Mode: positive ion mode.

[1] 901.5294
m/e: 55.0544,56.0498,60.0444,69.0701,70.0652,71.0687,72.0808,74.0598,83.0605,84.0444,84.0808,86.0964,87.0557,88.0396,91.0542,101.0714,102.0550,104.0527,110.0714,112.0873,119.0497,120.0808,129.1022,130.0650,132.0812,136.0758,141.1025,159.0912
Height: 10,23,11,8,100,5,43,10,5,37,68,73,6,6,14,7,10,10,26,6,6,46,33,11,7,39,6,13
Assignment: By mass alone: 159.0912 C10H11N2+, 141.1025 C7H13N2O+, 136.0758 C8H10NO+, 132.0812 C9H10N+, 130.0650 C9H8N+, 129.1022 C6H13N2O+, 120.0808 C8H10N+, 112.0873 C5H10N3+, 110.0714 C5H8N3+, 102.0550 C4H8NO2+, 101.0714 C4H9N2O+, 91.0542 C7H7+, 88.0396 C3H6NO2+, 87.0557 C3H7N2O+, 86.0964 C5H12N+, 84.0808 C5H10N+, 84.0444 C4H6NO+, 83.0605 C4H7N2+, 74.0598 C3H8NO+, 72.0808 C4H10N+, 70.0652 C4H8N+, 69.0701 C5H9+, 60.0444 C2H6NO+, 56.0498 C3H6N+, 55.0544 C4H7+. Possible markers: 136.0758 (tyrosine immonium), 120.0808 (phenylalanine immonium), 110.0714 (histidine immonium). Formula: undetermined. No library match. It comes off at 5.0 min.

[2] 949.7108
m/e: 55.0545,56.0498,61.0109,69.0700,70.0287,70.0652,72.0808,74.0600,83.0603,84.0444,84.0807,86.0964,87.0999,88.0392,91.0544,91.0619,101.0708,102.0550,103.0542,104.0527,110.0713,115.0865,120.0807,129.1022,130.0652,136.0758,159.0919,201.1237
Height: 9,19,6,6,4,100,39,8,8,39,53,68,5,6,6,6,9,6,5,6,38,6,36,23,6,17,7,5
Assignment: By mass alone: 159.0919 C10H11N2+, 136.0758 C8H10NO+, 130.0652 C9H8N+, 129.1022 C6H13N2O+, 120.0807 C8H10N+, 115.0865 C5H11N2O+, 110.0713 C5H8N3+, 102.0550 C4H8NO2+, 101.0708 C4H9N2O+, 91.0544 C7H7+, 88.0392 C3H6NO2+, 86.0964 C5H12N+, 84.0807 C5H10N+, 84.0444 C4H6NO+, 83.0603 C4H7N2+, 74.0600 C3H8NO+, 72.0808 C4H10N+, 70.0652 C4H8N+, 69.0700 C5H9+, 56.0498 C3H6N+, 55.0545 C4H7+. Possible markers: 136.0758 (tyrosine immonium), 120.0807 (phenylalanine immonium), 110.0713 (histidine immonium). Formula: undetermined. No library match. It comes off at 5.0 min.

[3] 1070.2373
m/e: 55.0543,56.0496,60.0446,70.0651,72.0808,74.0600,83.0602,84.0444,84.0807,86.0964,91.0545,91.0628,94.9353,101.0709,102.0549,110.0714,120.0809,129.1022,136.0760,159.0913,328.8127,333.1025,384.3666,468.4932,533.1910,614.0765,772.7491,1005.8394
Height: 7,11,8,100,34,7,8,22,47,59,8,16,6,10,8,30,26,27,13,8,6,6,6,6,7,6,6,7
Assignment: By mass alone: 159.0913 C10H11N2+, 136.0760 C8H10NO+, 129.1022 C6H13N2O+, 120.0809 C8H10N+, 110.0714 C5H8N3+, 102.0549 C4H8NO2+, 101.0709 C4H9N2O+, 91.0545 C7H7+, 86.0964 C5H12N+, 84.0807 C5H10N+, 84.0444 C4H6NO+, 83.0602 C4H7N2+, 74.0600 C3H8NO+, 72.0808 C4H10N+, 70.0651 C4H8N+, 60.0446 C2H6NO+, 56.0496 C3H6N+, 55.0543 C4H7+. Possible markers: 120.0809 (phenylalanine immonium), 110.0714 (histidine immonium), 86.0964 (leucine or isoleucine immonium). Formula: undetermined. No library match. It comes off at 5.0 min.

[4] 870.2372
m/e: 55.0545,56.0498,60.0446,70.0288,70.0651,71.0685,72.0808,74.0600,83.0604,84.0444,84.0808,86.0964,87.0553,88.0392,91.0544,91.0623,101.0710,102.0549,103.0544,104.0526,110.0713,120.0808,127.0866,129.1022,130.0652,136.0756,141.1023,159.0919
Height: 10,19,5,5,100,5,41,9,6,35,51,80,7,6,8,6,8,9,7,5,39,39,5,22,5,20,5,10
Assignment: By mass alone: 159.0919 C10H11N2+, 136.0756 C8H10NO+, 130.0652 C9H8N+, 129.1022 C6H13N2O+, 120.0808 C8H10N+, 110.0713 C5H8N3+, 103.0544 C8H7+, 102.0549 C4H8NO2+, 101.0710 C4H9N2O+, 91.0544 C7H7+, 88.0392 C3H6NO2+, 87.0553 C3H7N2O+, 86.0964 C5H12N+, 84.0808 C5H10N+, 84.0444 C4H6NO+, 83.0604 C4H7N2+, 74.0600 C3H8NO+, 72.0808 C4H10N+, 70.0651 C4H8N+, 56.0498 C3H6N+, 55.0545 C4H7+. Possible markers: 136.0756 (tyrosine immonium), 120.0808 (phenylalanine immonium), 110.0713 (histidine immonium). Formula: undetermined. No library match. It comes off at 5.0 min.

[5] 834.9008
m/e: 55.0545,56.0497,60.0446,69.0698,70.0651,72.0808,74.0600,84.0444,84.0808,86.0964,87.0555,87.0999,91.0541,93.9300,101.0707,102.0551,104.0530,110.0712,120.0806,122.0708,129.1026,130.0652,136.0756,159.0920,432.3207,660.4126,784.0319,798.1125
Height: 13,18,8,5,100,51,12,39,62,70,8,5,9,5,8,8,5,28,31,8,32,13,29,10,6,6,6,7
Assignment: By mass alone: 159.0920 C10H11N2+, 136.0756 C8H10NO+, 130.0652 C9H8N+, 129.1026 C6H13N2O+, 122.0708 C6H8N3+, 120.0806 C8H10N+, 110.0712 C5H8N3+, 102.0551 C4H8NO2+, 101.0707 C4H9N2O+, 91.0541 C7H7+, 87.0555 C3H7N2O+, 86.0964 C5H12N+, 84.0808 C5H10N+, 84.0444 C4H6NO+, 74.0600 C3H8NO+, 72.0808 C4H10N+, 70.0651 C4H8N+, 60.0446 C2H6NO+, 56.0497 C3H6N+, 55.0545 C4H7+. Possible markers: 136.0756 (tyrosine immonium), 120.0806 (phenylalanine immonium), 110.0712 (histidine immonium). Formula: undetermined. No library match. It comes off at 5.1 min.

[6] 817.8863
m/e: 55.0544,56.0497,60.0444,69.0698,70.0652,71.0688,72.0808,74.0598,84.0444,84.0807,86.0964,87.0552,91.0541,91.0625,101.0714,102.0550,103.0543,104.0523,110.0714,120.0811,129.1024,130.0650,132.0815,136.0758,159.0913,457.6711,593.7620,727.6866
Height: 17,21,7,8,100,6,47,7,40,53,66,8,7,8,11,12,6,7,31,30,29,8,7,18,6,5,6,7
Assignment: By mass alone: 159.0913 C10H11N2+, 136.0758 C8H10NO+, 130.0650 C9H8N+, 129.1024 C6H13N2O+, 120.0811 C8H10N+, 110.0714 C5H8N3+, 103.0543 C8H7+, 102.0550 C4H8NO2+, 101.0714 C4H9N2O+, 91.0541 C7H7+, 87.0552 C3H7N2O+, 86.0964 C5H12N+, 84.0807 C5H10N+, 84.0444 C4H6NO+, 74.0598 C3H8NO+, 72.0808 C4H10N+, 70.0652 C4H8N+, 69.0698 C5H9+, 60.0444 C2H6NO+, 56.0497 C3H6N+, 55.0544 C4H7+. Possible markers: 136.0758 (tyrosine immonium), 120.0811 (phenylalanine immonium), 110.0714 (histidine immonium). Formula: undetermined. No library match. It comes off at 5.1 min.

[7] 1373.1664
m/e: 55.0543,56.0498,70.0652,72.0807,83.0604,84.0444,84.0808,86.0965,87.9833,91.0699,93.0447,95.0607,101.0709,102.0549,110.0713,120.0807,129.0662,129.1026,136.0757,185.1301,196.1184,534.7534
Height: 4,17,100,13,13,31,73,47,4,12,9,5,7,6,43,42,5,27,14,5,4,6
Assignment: By mass alone: 136.0757 C8H10NO+, 129.1026 C6H13N2O+, 129.0662 C5H9N2O2+, 120.0807 C8H10N+, 110.0713 C5H8N3+, 102.0549 C4H8NO2+, 101.0709 C4H9N2O+, 95.0607 C5H7N2+, 93.0447 C5H5N2+, 86.0965 C5H12N+, 84.0808 C5H10N+, 84.0444 C4H6NO+, 83.0604 C4H7N2+, 72.0807 C4H10N+, 70.0652 C4H8N+, 56.0498 C3H6N+. Possible markers: 120.0807 (phenylalanine immonium), 110.0713 (histidine immonium), 86.0965 (leucine or isoleucine immonium). Formula: undetermined. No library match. It comes off at 5.1 min.

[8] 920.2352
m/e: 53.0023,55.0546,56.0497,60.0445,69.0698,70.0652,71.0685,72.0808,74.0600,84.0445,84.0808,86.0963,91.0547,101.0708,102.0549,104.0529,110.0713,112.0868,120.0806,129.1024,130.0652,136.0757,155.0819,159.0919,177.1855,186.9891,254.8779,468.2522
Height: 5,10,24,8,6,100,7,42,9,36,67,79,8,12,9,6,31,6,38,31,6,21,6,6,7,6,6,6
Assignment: By mass alone: 159.0919 C10H11N2+, 155.0819 C7H11N2O2+, 136.0757 C8H10NO+, 130.0652 C9H8N+, 129.1024 C6H13N2O+, 120.0806 C8H10N+, 112.0868 C5H10N3+, 110.0713 C5H8N3+, 102.0549 C4H8NO2+, 101.0708 C4H9N2O+, 91.0547 C7H7+, 86.0963 C5H12N+, 84.0808 C5H10N+, 84.0445 C4H6NO+, 74.0600 C3H8NO+, 72.0808 C4H10N+, 70.0652 C4H8N+, 69.0698 C5H9+, 60.0445 C2H6NO+, 56.0497 C3H6N+, 55.0546 C4H7+. Possible markers: 136.0757 (tyrosine immonium), 120.0806 (phenylalanine immonium), 110.0713 (histidine immonium). Formula: undetermined. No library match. It comes off at 5.1 min.

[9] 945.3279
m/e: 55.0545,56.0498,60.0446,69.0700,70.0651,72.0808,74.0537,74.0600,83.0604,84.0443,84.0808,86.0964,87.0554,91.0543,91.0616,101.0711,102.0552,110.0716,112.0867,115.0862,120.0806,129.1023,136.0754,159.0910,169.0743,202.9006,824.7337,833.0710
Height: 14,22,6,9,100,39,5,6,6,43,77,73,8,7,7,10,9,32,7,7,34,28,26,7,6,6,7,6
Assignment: By mass alone: 136.0754 C8H10NO+, 129.1023 C6H13N2O+, 120.0806 C8H10N+, 115.0862 C5H11N2O+, 112.0867 C5H10N3+, 110.0716 C5H8N3+, 102.0552 C4H8NO2+, 101.0711 C4H9N2O+, 91.0543 C7H7+, 87.0554 C3H7N2O+, 86.0964 C5H12N+, 84.0808 C5H10N+, 84.0443 C4H6NO+, 83.0604 C4H7N2+, 74.0600 C3H8NO+, 72.0808 C4H10N+, 70.0651 C4H8N+, 69.0700 C5H9+, 60.0446 C2H6NO+, 56.0498 C3H6N+, 55.0545 C4H7+. Possible markers: 136.0754 (tyrosine immonium), 120.0806 (phenylalanine immonium), 110.0716 (histidine immonium). Formula: undetermined. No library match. It comes off at 5.1 min.

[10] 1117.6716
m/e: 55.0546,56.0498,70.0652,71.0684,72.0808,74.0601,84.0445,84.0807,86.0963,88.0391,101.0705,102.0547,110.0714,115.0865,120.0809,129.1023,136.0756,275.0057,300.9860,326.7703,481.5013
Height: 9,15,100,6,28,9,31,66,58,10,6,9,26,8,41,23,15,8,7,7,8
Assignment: By mass alone: 136.0756 C8H10NO+, 129.1023 C6H13N2O+, 120.0809 C8H10N+, 115.0865 C5H11N2O+, 110.0714 C5H8N3+, 102.0547 C4H8NO2+, 101.0705 C4H9N2O+, 88.0391 C3H6NO2+, 86.0963 C5H12N+, 84.0807 C5H10N+, 84.0445 C4H6NO+, 74.0601 C3H8NO+, 72.0808 C4H10N+, 70.0652 C4H8N+, 56.0498 C3H6N+, 55.0546 C4H7+. Possible markers: 136.0756 (tyrosine immonium), 120.0809 (phenylalanine immonium), 110.0714 (histidine immonium). Formula: undetermined. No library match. It comes off at 5.1 min.

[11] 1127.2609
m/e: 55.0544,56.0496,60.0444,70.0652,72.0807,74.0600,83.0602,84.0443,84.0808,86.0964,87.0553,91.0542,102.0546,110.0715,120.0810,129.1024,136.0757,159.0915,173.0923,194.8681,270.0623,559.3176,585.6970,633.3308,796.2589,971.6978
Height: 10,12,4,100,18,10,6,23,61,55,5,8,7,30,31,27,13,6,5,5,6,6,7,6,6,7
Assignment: By mass alone: 173.0923 C7H13N2O3+, 159.0915 C10H11N2+, 136.0757 C8H10NO+, 129.1024 C6H13N2O+, 120.0810 C8H10N+, 110.0715 C5H8N3+, 102.0546 C4H8NO2+, 91.0542 C7H7+, 87.0553 C3H7N2O+, 86.0964 C5H12N+, 84.0808 C5H10N+, 84.0443 C4H6NO+, 83.0602 C4H7N2+, 74.0600 C3H8NO+, 72.0807 C4H10N+, 70.0652 C4H8N+, 56.0496 C3H6N+, 55.0544 C4H7+. Possible markers: 120.0810 (phenylalanine immonium), 110.0715 (histidine immonium), 86.0964 (leucine or isoleucine immonium). Formula: undetermined. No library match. It comes off at 5.1 min.

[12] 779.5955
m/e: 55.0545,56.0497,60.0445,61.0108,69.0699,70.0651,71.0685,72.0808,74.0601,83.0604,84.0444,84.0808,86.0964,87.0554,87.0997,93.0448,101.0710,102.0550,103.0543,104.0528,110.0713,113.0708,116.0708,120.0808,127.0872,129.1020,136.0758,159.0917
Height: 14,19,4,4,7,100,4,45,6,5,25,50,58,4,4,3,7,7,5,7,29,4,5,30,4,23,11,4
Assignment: By mass alone: 136.0758 C8H10NO+, 129.1020 C6H13N2O+, 120.0808 C8H10N+, 110.0713 C5H8N3+, 102.0550 C4H8NO2+, 101.0710 C4H9N2O+, 86.0964 C5H12N+, 84.0808 C5H10N+, 84.0444 C4H6NO+, 74.0601 C3H8NO+, 72.0808 C4H10N+, 70.0651 C4H8N+, 69.0699 C5H9+, 56.0497 C3H6N+, 55.0545 C4H7+. Possible markers: 120.0808 (phenylalanine immonium), 110.0713 (histidine immonium), 86.0964 (leucine or isoleucine immonium). Formula: undetermined. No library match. It comes off at 5.1 min.

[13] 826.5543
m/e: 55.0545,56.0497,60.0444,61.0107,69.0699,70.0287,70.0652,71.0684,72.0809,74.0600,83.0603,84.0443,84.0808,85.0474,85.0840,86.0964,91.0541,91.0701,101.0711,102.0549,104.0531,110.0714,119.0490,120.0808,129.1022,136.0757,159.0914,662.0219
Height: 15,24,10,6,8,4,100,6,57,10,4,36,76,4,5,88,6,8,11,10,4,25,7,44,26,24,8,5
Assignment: By mass alone: 159.0914 C10H11N2+, 136.0757 C8H10NO+, 129.1022 C6H13N2O+, 120.0808 C8H10N+, 110.0714 C5H8N3+, 102.0549 C4H8NO2+, 101.0711 C4H9N2O+, 91.0541 C7H7+, 86.0964 C5H12N+, 84.0808 C5H10N+, 84.0443 C4H6NO+, 74.0600 C3H8NO+, 72.0809 C4H10N+, 70.0652 C4H8N+, 69.0699 C5H9+, 60.0444 C2H6NO+, 56.0497 C3H6N+, 55.0545 C4H7+. Possible markers: 136.0757 (tyrosine immonium), 120.0808 (phenylalanine immonium), 110.0714 (histidine immonium). Formula: undetermined. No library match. It comes off at 5.1 min.

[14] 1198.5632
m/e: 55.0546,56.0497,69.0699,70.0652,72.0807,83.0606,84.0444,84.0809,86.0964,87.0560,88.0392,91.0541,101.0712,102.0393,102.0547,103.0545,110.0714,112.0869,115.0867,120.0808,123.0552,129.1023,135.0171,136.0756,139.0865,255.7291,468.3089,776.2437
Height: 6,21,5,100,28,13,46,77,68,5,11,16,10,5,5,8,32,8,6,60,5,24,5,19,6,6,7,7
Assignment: By mass alone: 139.0865 C7H11N2O+, 136.0756 C8H10NO+, 129.1023 C6H13N2O+, 123.0552 C6H7N2O+, 120.0808 C8H10N+, 115.0867 C5H11N2O+, 112.0869 C5H10N3+, 110.0714 C5H8N3+, 103.0545 C8H7+, 102.0547 C4H8NO2+, 101.0712 C4H9N2O+, 91.0541 C7H7+, 88.0392 C3H6NO2+, 86.0964 C5H12N+, 84.0809 C5H10N+, 84.0444 C4H6NO+, 83.0606 C4H7N2+, 72.0807 C4H10N+, 70.0652 C4H8N+, 56.0497 C3H6N+, 55.0546 C4H7+. Possible markers: 136.0756 (tyrosine immonium), 120.0808 (phenylalanine immonium), 110.0714 (histidine immonium). Formula: undetermined. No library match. It comes off at 5.1 min.

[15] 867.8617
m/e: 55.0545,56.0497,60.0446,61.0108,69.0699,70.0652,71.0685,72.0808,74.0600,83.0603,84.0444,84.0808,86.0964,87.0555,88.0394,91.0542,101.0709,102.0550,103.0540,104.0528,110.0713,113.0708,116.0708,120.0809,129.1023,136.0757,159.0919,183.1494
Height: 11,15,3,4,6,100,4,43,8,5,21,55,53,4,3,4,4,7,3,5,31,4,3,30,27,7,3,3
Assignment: By mass alone: 136.0757 C8H10NO+, 129.1023 C6H13N2O+, 120.0809 C8H10N+, 110.0713 C5H8N3+, 102.0550 C4H8NO2+, 86.0964 C5H12N+, 84.0808 C5H10N+, 84.0444 C4H6NO+, 74.0600 C3H8NO+, 72.0808 C4H10N+, 70.0652 C4H8N+, 69.0699 C5H9+, 56.0497 C3H6N+, 55.0545 C4H7+. Possible markers: 120.0809 (phenylalanine immonium), 110.0713 (histidine immonium), 86.0964 (leucine or isoleucine immonium). Formula: undetermined. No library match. It comes off at 5.1 min.

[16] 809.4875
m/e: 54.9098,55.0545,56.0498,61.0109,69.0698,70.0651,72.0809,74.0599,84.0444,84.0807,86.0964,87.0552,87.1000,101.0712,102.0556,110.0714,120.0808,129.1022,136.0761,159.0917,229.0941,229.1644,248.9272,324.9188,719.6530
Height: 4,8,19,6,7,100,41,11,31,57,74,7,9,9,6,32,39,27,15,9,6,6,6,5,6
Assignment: By mass alone: 159.0917 C10H11N2+, 136.0761 C8H10NO+, 129.1022 C6H13N2O+, 120.0808 C8H10N+, 110.0714 C5H8N3+, 101.0712 C4H9N2O+, 87.0552 C3H7N2O+, 86.0964 C5H12N+, 84.0807 C5H10N+, 84.0444 C4H6NO+, 74.0599 C3H8NO+, 72.0809 C4H10N+, 70.0651 C4H8N+, 69.0698 C5H9+, 56.0498 C3H6N+, 55.0545 C4H7+. Possible markers: 120.0808 (phenylalanine immonium), 110.0714 (histidine immonium), 86.0964 (leucine or isoleucine immonium). Formula: undetermined. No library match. It comes off at 5.1 min.

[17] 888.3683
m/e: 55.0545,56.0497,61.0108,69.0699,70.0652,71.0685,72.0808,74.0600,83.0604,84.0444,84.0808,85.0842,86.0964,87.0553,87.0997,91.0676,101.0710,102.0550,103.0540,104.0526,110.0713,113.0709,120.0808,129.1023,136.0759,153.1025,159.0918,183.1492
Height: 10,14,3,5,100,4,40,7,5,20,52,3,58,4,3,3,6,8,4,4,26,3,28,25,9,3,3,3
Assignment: By mass alone: 136.0759 C8H10NO+, 129.1023 C6H13N2O+, 120.0808 C8H10N+, 110.0713 C5H8N3+, 102.0550 C4H8NO2+, 101.0710 C4H9N2O+, 86.0964 C5H12N+, 84.0808 C5H10N+, 84.0444 C4H6NO+, 74.0600 C3H8NO+, 72.0808 C4H10N+, 70.0652 C4H8N+, 69.0699 C5H9+, 56.0497 C3H6N+, 55.0545 C4H7+. Possible markers: 120.0808 (phenylalanine immonium), 110.0713 (histidine immonium), 86.0964 (leucine or isoleucine immonium). Formula: undetermined. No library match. It comes off at 5.1 min.

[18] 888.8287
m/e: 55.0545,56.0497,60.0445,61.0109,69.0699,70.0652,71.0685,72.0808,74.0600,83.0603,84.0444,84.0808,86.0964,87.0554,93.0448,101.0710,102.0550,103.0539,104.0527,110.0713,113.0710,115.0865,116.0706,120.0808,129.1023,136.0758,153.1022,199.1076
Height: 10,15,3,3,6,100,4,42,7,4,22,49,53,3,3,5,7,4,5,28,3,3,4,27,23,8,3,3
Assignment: By mass alone: 136.0758 C8H10NO+, 129.1023 C6H13N2O+, 120.0808 C8H10N+, 110.0713 C5H8N3+, 102.0550 C4H8NO2+, 101.0710 C4H9N2O+, 86.0964 C5H12N+, 84.0808 C5H10N+, 84.0444 C4H6NO+, 74.0600 C3H8NO+, 72.0808 C4H10N+, 70.0652 C4H8N+, 69.0699 C5H9+, 56.0497 C3H6N+, 55.0545 C4H7+. Possible markers: 120.0808 (phenylalanine immonium), 110.0713 (histidine immonium), 86.0964 (leucine or isoleucine immonium). Formula: undetermined. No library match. It comes off at 5.1 min.

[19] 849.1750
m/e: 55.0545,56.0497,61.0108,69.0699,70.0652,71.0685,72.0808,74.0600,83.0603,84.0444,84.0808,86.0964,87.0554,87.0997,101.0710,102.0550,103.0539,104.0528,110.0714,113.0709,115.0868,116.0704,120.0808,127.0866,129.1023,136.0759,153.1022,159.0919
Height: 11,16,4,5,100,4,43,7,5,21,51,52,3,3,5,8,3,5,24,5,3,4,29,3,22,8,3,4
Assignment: By mass alone: 136.0759 C8H10NO+, 129.1023 C6H13N2O+, 120.0808 C8H10N+, 113.0709 C5H9N2O+, 110.0714 C5H8N3+, 102.0550 C4H8NO2+, 86.0964 C5H12N+, 84.0808 C5H10N+, 84.0444 C4H6NO+, 83.0603 C4H7N2+, 74.0600 C3H8NO+, 72.0808 C4H10N+, 70.0652 C4H8N+, 69.0699 C5H9+, 56.0497 C3H6N+, 55.0545 C4H7+. Possible markers: 120.0808 (phenylalanine immonium), 110.0714 (histidine immonium), 86.0964 (leucine or isoleucine immonium). Formula: undetermined. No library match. It comes off at 5.1 min.

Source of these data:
Organism: Mus musculus
Acquired on: Q Exactive
Extract: 70% methanol
Material: ileum
Dataset: BAAT knockout mouse metabolome
MassIVE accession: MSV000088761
